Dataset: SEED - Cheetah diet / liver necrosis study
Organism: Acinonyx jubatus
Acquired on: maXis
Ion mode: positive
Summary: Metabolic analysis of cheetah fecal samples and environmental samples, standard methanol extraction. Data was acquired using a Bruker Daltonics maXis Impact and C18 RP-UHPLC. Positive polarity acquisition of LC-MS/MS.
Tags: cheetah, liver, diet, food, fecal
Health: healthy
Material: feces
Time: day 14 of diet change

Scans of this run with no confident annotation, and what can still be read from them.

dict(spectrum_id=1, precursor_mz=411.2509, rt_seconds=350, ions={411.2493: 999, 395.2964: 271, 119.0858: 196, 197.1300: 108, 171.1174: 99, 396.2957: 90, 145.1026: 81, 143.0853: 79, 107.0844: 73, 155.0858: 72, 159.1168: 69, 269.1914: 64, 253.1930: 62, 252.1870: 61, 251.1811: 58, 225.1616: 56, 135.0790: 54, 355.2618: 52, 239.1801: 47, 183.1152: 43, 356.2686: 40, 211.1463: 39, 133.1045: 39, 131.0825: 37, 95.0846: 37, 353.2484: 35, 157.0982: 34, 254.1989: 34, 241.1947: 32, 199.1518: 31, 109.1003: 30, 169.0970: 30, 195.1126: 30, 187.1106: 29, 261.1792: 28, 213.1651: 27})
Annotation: C24H36NaO4+; most likely C24H36O4 as [M+Na]+. No structure assigned. Class: Steroids and steroid derivatives. A better scan would help confirm this.
Candidates for C24H36O4 [M+Na]+, with the chance of each: 3,12-Diketocholanic acid, CC(CCC(=O)O)C1CCC2C3CCC4CC(=O)CCC4(C)C3CC(=O)C12C, p=0.32; 7alpha-hydroxy-3-oxochol-4-en-24-oate, CC(CCC(=O)O)C1CCC2C3C(O)CC4=CC(=O)CCC4(C)C3CCC12C, p=0.13; 3,6-Diketocholanic acid, CC(CCC(=O)O)C1CCC2C3CC(=O)C4CC(=O)CCC4(C)C3CCC12C, p=0.07; CC(CCC(=O)O)C1CC(=O)C2=C3CCC4CC(O)CCC4(C)C3CCC21C, p=0.04; something else, p=0.44

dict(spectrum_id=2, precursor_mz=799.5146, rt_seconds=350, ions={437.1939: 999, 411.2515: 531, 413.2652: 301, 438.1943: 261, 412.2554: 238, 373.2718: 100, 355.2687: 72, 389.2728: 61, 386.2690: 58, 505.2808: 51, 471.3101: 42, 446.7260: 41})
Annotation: Best ion formula, uncertain: C48H72NaO8+. A better scan would help confirm this.

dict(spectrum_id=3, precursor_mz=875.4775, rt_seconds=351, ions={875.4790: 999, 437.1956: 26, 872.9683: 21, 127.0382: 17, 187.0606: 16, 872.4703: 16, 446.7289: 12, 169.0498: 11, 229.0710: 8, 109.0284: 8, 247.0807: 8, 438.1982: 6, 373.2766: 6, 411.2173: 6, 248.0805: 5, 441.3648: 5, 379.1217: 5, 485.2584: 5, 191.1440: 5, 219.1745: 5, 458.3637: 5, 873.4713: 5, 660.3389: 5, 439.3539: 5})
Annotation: C45H72NaO15+; most likely C45H72O15 as [M+Na]+. No structure assigned. This ion alone may not settle the call.
